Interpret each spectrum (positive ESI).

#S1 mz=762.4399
477.269/4
459.259/18
449.275/6
364.186/17 "C18H26N3O5+"
346.176/20 "C18H24N3O4+"
286.176/49 "C13H24N3O4+"
263.138/16 "C14H19N2O3+"
235.144/34 "C13H19N2O2+"
211.144/11 "C11H19N2O2+"
187.145/6 "C9H19N2O2+"
183.149/19 "C10H19N2O+"
136.076/100 "C8H10NO+"
119.049/5 "C8H7O+"
91.054/4
86.097/14 "C5H12N+"
74.060/7 "C3H8NO+"
72.081/18 "C4H10N+"
70.065/76 "C4H8N+"
Interpretation: Ion C37H60N7O10+, likely [M+H]+ of C37H59N7O10; structure open. Estimated probability 0.75. Retention 270 s.

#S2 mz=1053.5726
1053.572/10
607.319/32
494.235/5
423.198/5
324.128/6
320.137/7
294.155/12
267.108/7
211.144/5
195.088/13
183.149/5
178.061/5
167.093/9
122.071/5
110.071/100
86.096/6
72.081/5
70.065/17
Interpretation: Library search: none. No formula scored well. Small ions: 167.093 C7H11N4O+, 122.071 C6H8N3+, 110.071 C5H8N3+, 86.096 C5H12N+, 72.081 C4H10N+, 70.065 C4H8N+. Possible markers: 110.071 (histidine immonium), 70.065 (proline immonium). Retention 273 s.

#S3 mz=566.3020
566.300/4 "C27H44N5O6S+ (precursor)"
360.228/9 "C20H30N3O3+"
320.164/20 "C13H26N3O4S+"
261.160/3
247.144/38 "C14H19N2O2+"
233.165/4 "C14H21N2O+"
219.149/28 "C13H19N2O+"
207.080/8
171.113/6 "C8H15N2O2+"
159.077/3
150.058/16 "C5H12NO2S+"
136.076/7 "C8H10NO+"
120.081/100 "C8H10N+"
113.071/3
104.053/6 "C4H10NS+"
86.096/60 "C5H12N+"
72.081/64 "C4H10N+"
55.055/4 "C4H7+"
Interpretation: Best ion formula, uncertain: C27H44N5O6S+. Estimated probability 0.58. Retention 272 s.
Ranked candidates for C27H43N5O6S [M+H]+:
  CSCCC(NC(=O)C(CC(C)C)NC(=O)CNC(=O)C(NC(=O)C(N)Cc1ccccc1)C(C)C)C(=O)O, p=7%
  CCC(C)C(N)C(=O)NC(Cc1ccccc1)C(=O)NC(C(=O)NCC(=O)NC(CCSC)C(=O)O)C(C)C (in silico), p=5%
  something else, p=88%

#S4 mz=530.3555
530.355/2 "C25H48N5O7+ (precursor)"
399.260/10 "C19H35N4O5+"
371.265/7 "C18H35N4O4+"
330.239/2
300.192/14 "C14H26N3O4+"
286.176/2
282.181/17 "C14H24N3O3+"
231.170/9 "C11H23N2O3+"
201.123/6 "C9H17N2O3+"
199.144/4 "C10H19N2O2+"
187.108/2
183.113/5 "C9H15N2O2+"
173.128/4 "C8H17N2O2+"
171.149/5 "C9H19N2O+"
159.113/5 "C7H15N2O2+"
86.096/30 "C5H12N+"
72.081/100 "C4H10N+"
55.055/6 "C4H7+"
Interpretation: Ion C25H48N5O7+, likely [M+H]+ of C25H47N5O7; structure open. Estimated probability 0.87. Retention 271 s.
Ranked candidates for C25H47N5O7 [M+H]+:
  CCC(C)C(NC(=O)C(NC(=O)C(NC(=O)C(NC(=O)C(N)C(C)C)C(C)O)C(C)C)C(C)C)C(=O)O (in silico), p=10%
  CCC(C)C(NC(=O)C(CO)NC(=O)C(CC(C)C)NC(=O)C(N)C(C)C)C(=O)NC(C(=O)O)C(C)C, p=4%
  CCC(C)C(NC(=O)C(CO)NC(=O)C(N)C(C)C)C(=O)NC(C(=O)NC(C(=O)O)C(C)C)C(C)CC (in silico), p=3%
  something else, p=83%

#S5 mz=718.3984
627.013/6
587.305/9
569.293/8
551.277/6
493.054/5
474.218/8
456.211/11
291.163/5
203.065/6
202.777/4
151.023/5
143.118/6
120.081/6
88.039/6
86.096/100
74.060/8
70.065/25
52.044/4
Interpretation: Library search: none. No formula scored well. Small ions: 143.118 C7H15N2O+, 120.081 C8H10N+, 88.039 C3H6NO2+, 86.096 C5H12N+, 74.060 C3H8NO+, 70.065 C4H8N+. Possible markers: 86.096 (leucine or isoleucine immonium), 70.065 (proline immonium). Retention 274 s.

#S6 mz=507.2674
394.182/2
358.215/6 "C17H32N3O3S+"
263.142/33
245.132/35
217.137/38 "C10H21N2OS+"
172.115/8 "C9H18NS+"
169.134/40 "C9H17N2O+"
150.058/9 "C5H12NO2S+"
133.032/2
124.112/17 "C8H14N+"
120.081/2
104.053/15 "C4H10NS+"
98.097/2
86.096/100 "C5H12N+"
71.086/3
69.070/5 "C5H9+"
61.011/7 "C2H5S+"
56.050/9 "C3H6N+"
Interpretation: Ion C22H43N4O5S2+, likely [M+H]+ of C22H42N4O5S2; structure open. Estimated probability 0.77. Retention 270 s.

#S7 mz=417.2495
400.222/11
286.155/54 "C16H20N3O2+"
269.127/11
258.160/100 "C15H20N3O+"
241.133/32 "C15H17N2O+"
213.139/22 "C14H17N2+"
196.112/10 "C14H14N+"
187.087/23 "C11H11N2O+"
186.128/31 "C13H16N+"
170.060/44 "C11H8NO+"
159.092/99 "C10H11N2+"
145.076/12 "C9H9N2+"
144.081/33 "C10H10N+"
142.065/9 "C10H8N+"
132.081/38 "C9H10N+"
130.065/61 "C9H8N+"
86.096/20 "C5H12N+"
72.081/31 "C4H10N+"
Interpretation: Tentatively CCC(C)C(NC(=O)C(NC(=O)C(N)Cc1c[nH]c2ccccc12)C(C)C)C(=O)O or a related isomer (C22H32N4O4, [M+H]+). Estimated probability 0.52. Retention 273 s.
Ranked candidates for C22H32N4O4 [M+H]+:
  CCC(C)C(NC(=O)C(NC(=O)C(N)Cc1c[nH]c2ccccc12)C(C)C)C(=O)O, p=37%
  CC(C)CC(NC(=O)C(NC(=O)C(N)Cc1c[nH]c2ccccc12)C(C)C)C(=O)O, p=17%
  something else, p=46%

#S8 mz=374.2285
245.186/4 "C12H25N2O3+"
243.133/3
225.123/11 "C11H17N2O3+"
176.082/16 "C9H10N3O+"
148.087/3
148.051/14 "C7H6N3O+"
132.102/2
112.039/3
102.055/1
96.044/2
86.096/100 "C5H12N+"
69.070/5 "C5H9+"
60.045/3
Interpretation: Tentatively CC(C)CC(NC(=O)C(CC(C)C)NC(=O)CCC(N)C(=O)O)C(=O)O or a related isomer (C17H31N3O6, [M+H]+). Class: Carboxylic acids and derivatives. Estimated probability 0.51. Retention 273 s.
Ranked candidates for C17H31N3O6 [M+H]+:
  CC(C)CC(NC(=O)C(CC(C)C)NC(=O)CCC(N)C(=O)O)C(=O)O, p=41%
  CCCCC(NC(=O)C(CC(C)C)NC(=O)CCC(N)C(=O)O)C(=O)O, p=4%
  something else, p=55%

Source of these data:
Species: Homo sapiens
Mass spectrometer: Q Exactive
Treatment: after Trikafta
Clinical group: cystic fibrosis
Project: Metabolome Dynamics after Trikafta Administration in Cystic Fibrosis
